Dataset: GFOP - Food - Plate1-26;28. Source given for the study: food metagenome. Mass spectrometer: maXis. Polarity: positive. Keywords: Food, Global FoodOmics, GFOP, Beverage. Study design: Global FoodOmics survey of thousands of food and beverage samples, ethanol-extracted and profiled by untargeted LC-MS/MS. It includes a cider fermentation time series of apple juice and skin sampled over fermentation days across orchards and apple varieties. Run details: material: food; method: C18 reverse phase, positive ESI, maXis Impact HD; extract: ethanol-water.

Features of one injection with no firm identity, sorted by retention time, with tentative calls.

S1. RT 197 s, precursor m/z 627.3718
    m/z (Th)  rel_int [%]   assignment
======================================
    169.1342           28  C9H17N2O+
    183.1492           21 C10H19N2O+
    197.1283           64 C10H17N2O2+
    199.1073           10 C9H15N2O3+
    211.1440           35 C11H19N2O2+
    217.1184          100 C9H17N2O4+
    218.1201           10
    268.1656            8 C13H22N3O3+
    292.2016           13 C16H26N3O2+
    294.1803           20
    310.2125           30 C16H28N3O3+
    312.1920           71 C15H26N3O4+
    313.1938           13
    318.1663           58 C13H24N3O6+
    367.2333           10
    383.2654           16
    393.2490           18
    411.2609           97 C20H35N4O5+
    412.2643           22
    528.3040           26 C24H42N5O8+ loss of C5H9NO
    624.0348           18
    627.3727           91 C29H51N6O9+ (precursor)
Tentatively CCC(C)C(NC(=O)C1CCCN1C(=O)C(N)C(C)C)C(=O)NC(C(=O)N1CCCC1C(=O)NC(C(=O)O)C(C)O)C(C)O or a related isomer (C29H50N6O9, [M+H]+). Likely class: Polypeptides. (p = 0.52).
Chance of each structure for C29H50N6O9 [M+H]+: CCC(C)C(NC(=O)C1CCCN1C(=O)C(N)C(C)C)C(=O)NC(C(=O)N1CCCC1C(=O)NC(C(=O)O)C(C)O)C(C)O: 38% | CC(C)CC(NC(=O)C1CCCN1C(=O)C(N)C(C)C)C(=O)NC(C(=O)N1CCCC1C(=O)NC(C(=O)O)C(C)O)C(C)O (in silico): 4% | none of these: 58%

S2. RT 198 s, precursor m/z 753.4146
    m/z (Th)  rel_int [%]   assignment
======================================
    195.1116            3 C8H13N5O+•
    211.1439            2 C11H19N2O2+
    230.1134            3 C9H16N3O4+
    308.1975            7 C16H26N3O3+
    312.1919            3 C15H26N3O4+
    331.1618            2
    391.2352            2
    409.2440            6
    440.2516            3
    509.3093            2
    523.2874            2
    537.3033            7
    538.3075            2
    541.2991            3
    610.3577            3
    620.3401            3 C29H46N7O8+
    638.3506           12 C29H48N7O9+
    639.3528            4
    656.3621            5 C29H50N7O10+ loss of C5H7NO
    657.3667            2
    735.4015            3 C34H55N8O10+ loss of H2O
    753.4139          100 C34H57N8O11+ (precursor)
Ion C34H57N8O11+, likely [M+H]+ of C34H56N8O11; structure open. Likely class: Polypeptides. (p = 0.77).
Chance of each structure for C34H56N8O11 [M+H]+: CC(C)CC(NC(=O)C1CCCN1C(=O)C1CCCN1)C(=O)NC(C(=O)NC(CCC(N)=O)C(=O)NC(C(=O)N1CCCC1C(=O)O)C(C)O)C(C)O (in silico): 12% | CCC(C)C(NC(=O)C1CCCN1C(=O)C1CCCN1)C(=O)NC(C(=O)NC(CCC(N)=O)C(=O)NC(C(=O)N1CCCC1C(=O)O)C(C)O)C(C)O (in silico): 3% | none of these: 85%

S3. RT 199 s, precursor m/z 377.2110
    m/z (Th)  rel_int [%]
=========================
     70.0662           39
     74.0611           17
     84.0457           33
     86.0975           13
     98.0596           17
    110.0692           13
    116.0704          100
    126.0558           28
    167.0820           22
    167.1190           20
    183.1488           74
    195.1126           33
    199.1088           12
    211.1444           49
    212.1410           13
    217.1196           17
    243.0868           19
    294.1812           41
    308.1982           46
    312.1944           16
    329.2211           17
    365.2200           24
By mass alone: 167.0820 C8H11N2O2+, 116.0704 C5H10NO2+. No confident formula. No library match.

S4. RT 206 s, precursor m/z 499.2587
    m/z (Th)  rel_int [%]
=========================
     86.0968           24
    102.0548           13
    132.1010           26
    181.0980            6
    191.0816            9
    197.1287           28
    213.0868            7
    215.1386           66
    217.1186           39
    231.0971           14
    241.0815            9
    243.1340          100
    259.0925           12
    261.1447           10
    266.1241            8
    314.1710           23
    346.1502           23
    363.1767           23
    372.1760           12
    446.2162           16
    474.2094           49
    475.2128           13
By mass alone: 102.0548 C4H8NO2+, 86.0968 C5H12N+. No confident formula. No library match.

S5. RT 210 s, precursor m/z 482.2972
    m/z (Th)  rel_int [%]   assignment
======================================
     70.0651            7     C4H8N+
    116.0706            3
    127.0868           13  C6H11N2O+
    155.0818          100 C7H11N2O2+
    156.0828            5
    169.1338            7  C9H17N2O+
    173.0911            4
    183.1496           49 C10H19N2O+
    184.1533            3
    197.1305            5
    211.1440           12 C11H19N2O2+
    229.1555            4
    240.1700           18 C12H22N3O2+
    252.1339           27 C12H18N3O3+
    253.1366            5
    268.1663            8 C13H22N3O3+
    337.2236           48 C17H29N4O3+
    338.2258           12
    339.2262            2
    365.2176           16 C18H29N4O4+
    366.2245            5
    480.2801            7
Ion C23H40N5O6+, likely [M+H]+ of C23H39N5O6; structure open. Likely class: Polypeptides. A better scan would help confirm this. (p = 0.93).
Chance of each structure for C23H39N5O6 [M+H]+: CC(C)CC(NC(=O)C(NC(=O)C1CCCN1)C(C)C)C(=O)NCC(=O)N1CCCC1C(=O)O (in silico): 14% | none of these: 86%

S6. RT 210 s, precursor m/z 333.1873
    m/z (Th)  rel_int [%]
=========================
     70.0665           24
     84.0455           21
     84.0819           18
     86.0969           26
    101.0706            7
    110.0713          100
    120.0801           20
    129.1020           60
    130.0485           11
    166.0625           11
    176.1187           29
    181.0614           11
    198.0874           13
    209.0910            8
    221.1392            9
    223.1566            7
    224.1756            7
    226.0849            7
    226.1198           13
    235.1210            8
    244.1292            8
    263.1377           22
By mass alone: 129.1020 C6H13N2O+, 110.0713 C5H8N3+, 101.0706 C4H9N2O+, 86.0969 C5H12N+. No confident formula. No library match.

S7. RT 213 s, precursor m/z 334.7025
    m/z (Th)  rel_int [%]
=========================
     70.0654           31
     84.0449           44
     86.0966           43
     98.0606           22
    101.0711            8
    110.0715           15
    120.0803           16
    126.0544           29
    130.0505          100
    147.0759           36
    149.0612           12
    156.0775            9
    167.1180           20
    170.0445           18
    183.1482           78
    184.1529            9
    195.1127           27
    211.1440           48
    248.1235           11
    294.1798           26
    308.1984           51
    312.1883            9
By mass alone: 130.0505 C5H8NO3+, 120.0803 C8H10N+, 110.0715 C5H8N3+, 101.0711 C4H9N2O+, 98.0606 C5H8NO+, 86.0966 C5H12N+, 84.0449 C4H6NO+, 70.0654 C4H8N+. No confident formula. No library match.

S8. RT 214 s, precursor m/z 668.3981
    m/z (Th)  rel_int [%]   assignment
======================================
     86.0979            4
    126.0546            4   C6H8NO2+
    147.0768            5 C5H11N2O3+
    183.1489           23 C10H19N2O+
    211.1437           33 C11H19N2O2+
    248.1238           14 C9H18N3O5+
    308.1961           19 C16H26N3O3+
    309.1989            4
    312.1920            5 C15H26N3O4+
    393.2871            4 C21H37N4O3+
    409.2452           11 C20H33N4O5+
    421.2816            9 C22H37N4O4+
    458.2610           23 C20H36N5O7+
    459.2646            5
    522.3241            6 C21H44N7O8+
    537.3048            4
    555.3140          100 C25H43N6O8+
    556.3175           32
    557.3171            4
    622.0308           39
    623.0311            5
    668.3978           55 C31H54N7O9+ (precursor)
Tentatively CCC(C)C(N)C(=O)N1CCCC1C(=O)N1CCCC1C(=O)NC(CC(C)C)C(=O)NC(C(=O)NC(CCC(N)=O)C(=O)O)C(C)O or a related isomer (C31H53N7O9, [M+H]+). Likely class: Polypeptides. (p = 0.52).
Chance of each structure for C31H53N7O9 [M+H]+: CCC(C)C(N)C(=O)N1CCCC1C(=O)N1CCCC1C(=O)NC(CC(C)C)C(=O)NC(C(=O)NC(CCC(N)=O)C(=O)O)C(C)O: 41% | CCC(C)C(N)C(=O)N1CCCC1C(=O)N1CCCC1C(=O)NC(C(=O)NC(C(=O)NC(CCC(N)=O)C(=O)O)C(C)O)C(C)CC (in silico): 4% | none of these: 55%

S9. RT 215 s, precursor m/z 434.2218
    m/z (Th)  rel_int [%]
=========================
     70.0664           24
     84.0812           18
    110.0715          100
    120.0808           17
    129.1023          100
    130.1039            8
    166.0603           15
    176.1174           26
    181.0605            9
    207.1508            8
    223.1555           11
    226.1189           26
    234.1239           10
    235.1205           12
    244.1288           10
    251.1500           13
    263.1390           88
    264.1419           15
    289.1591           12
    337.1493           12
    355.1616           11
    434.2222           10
By mass alone: 129.1023 C6H13N2O+, 120.0808 C8H10N+, 110.0715 C5H8N3+, 84.0812 C5H10N+. No confident formula. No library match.

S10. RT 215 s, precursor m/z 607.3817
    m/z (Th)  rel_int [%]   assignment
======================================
     70.0660            2
    116.0706            4
    169.1336           25  C9H17N2O+
    170.1368            3
    171.1485            2
    197.1285           66 C10H17N2O2+
    198.1316            8
    213.1233          100 C10H17N2O3+
    214.1263           12
    268.2025            2
    294.1804            2
    296.1971           92 C15H26N3O3+
    297.2000           16
    298.2043            2
    312.1925            6 C15H26N3O4+
    367.2707           13 C19H35N4O3+
    368.2733            3
    393.2505            4
    395.2655           37 C20H35N4O4+
    396.2695            9
    492.3201            5
    607.3821            9 C30H51N6O7+ (precursor)
Tentatively CC(C)C(NC(=O)C1CCCN1)C(=O)NC(C(=O)NC(C(=O)N1CCCC1C(=O)N1CCCC1C(=O)O)C(C)C)C(C)C or a related isomer (C30H50N6O7, [M+H]+). Likely class: Polypeptides. (p = 0.65).
Chance of each structure for C30H50N6O7 [M+H]+: CC(C)C(NC(=O)C1CCCN1)C(=O)NC(C(=O)NC(C(=O)N1CCCC1C(=O)N1CCCC1C(=O)O)C(C)C)C(C)C: 65% | CC(C)C(N)C(=O)N1CCCC1C(=O)NC(C(=O)NC(C(=O)N1CCCC1C(=O)N1CCCC1C(=O)O)C(C)C)C(C)C (in silico): 4% | none of these: 31%

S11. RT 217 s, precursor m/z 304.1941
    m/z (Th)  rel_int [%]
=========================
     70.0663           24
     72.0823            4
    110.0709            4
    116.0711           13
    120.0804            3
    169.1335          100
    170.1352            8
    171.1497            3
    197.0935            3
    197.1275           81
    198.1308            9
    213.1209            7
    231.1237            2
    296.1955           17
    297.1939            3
By mass alone: 116.0711 C5H10NO2+. No confident formula. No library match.

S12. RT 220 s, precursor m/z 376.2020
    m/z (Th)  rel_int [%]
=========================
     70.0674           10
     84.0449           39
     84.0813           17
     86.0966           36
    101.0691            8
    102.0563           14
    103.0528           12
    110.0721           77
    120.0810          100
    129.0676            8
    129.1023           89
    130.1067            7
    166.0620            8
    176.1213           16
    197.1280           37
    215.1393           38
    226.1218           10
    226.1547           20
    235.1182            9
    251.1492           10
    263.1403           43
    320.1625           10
By mass alone: 129.1023 C6H13N2O+, 120.0810 C8H10N+, 86.0966 C5H12N+, 84.0813 C5H10N+, 84.0449 C4H6NO+. No confident formula. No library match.

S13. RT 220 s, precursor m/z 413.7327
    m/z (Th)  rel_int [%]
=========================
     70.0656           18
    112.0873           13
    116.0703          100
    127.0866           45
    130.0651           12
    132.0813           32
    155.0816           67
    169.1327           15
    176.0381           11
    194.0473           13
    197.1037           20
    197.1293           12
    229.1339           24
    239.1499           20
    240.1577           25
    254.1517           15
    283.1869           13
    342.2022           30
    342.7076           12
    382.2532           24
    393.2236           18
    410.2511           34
By mass alone: 155.0816 C7H11N2O2+, 132.0813 C9H10N+, 130.0651 C9H8N+, 127.0866 C6H11N2O+, 116.0703 C5H10NO2+, 112.0873 C5H10N3+, 70.0656 C4H8N+. No confident formula. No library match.

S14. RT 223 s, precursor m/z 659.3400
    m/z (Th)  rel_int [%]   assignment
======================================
     70.0662            3
    120.0811            2
    143.1167            2
    169.0978            2
    171.1130            4 C8H15N2O2+
    217.1337           22 C13H17N2O+
    218.1364            3
    245.1135          100 C10H17N2O5+
    246.1176           13
    247.1194            1
    268.1657           10 C13H22N3O3+
    269.1668            2
    273.1598            2
    316.1669            3
    387.2401            4
    392.1823            7 C19H26N3O6+
    393.1880            1
    415.2347            4
    489.2336           21 C24H33N4O7+
    490.2375            6
    560.2720            4
    659.3400            4 C32H47N6O9+ (precursor)
Likely CC(NC(=O)C(N)C(C)C)C(=O)N1CCCC1C(=O)NC(Cc1ccccc1)C(=O)N1CCCC1C(=O)NC(CCC(=O)O)C(=O)O or a close isomer (C32H46N6O9, [M+H]+). Likely class: Carboxylic acids and derivatives. (p = 0.80).
Chance of each structure for C32H46N6O9 [M+H]+: CC(NC(=O)C(N)C(C)C)C(=O)N1CCCC1C(=O)NC(Cc1ccccc1)C(=O)N1CCCC1C(=O)NC(CCC(=O)O)C(=O)O: 80% | none of these: 20%

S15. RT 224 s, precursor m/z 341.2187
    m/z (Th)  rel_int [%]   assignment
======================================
     70.0663           23
     86.0971           45    C5H12N+
    102.0569           13
    129.1012            9
    133.0623           10
    183.1500            6 C10H19N2O+
    185.1679            6
    197.1271           12
    211.1439            6 C11H19N2O2+
    213.0873           27 C9H13N2O4+
    214.0882            5
    215.1387          100 C10H19N2O3+
    216.1417           15
    226.1558            9 C11H20N3O2+
    230.1129           22 C9H16N3O4+
    236.1391            5 C12H18N3O2+
    243.0878            4
    243.1339           94 C11H19N2O4+ loss of C5H10N2
    244.1356           11
    306.1483            5
    339.2342            4
Ion formula probably C16H29N4O4+. (p = 0.55)
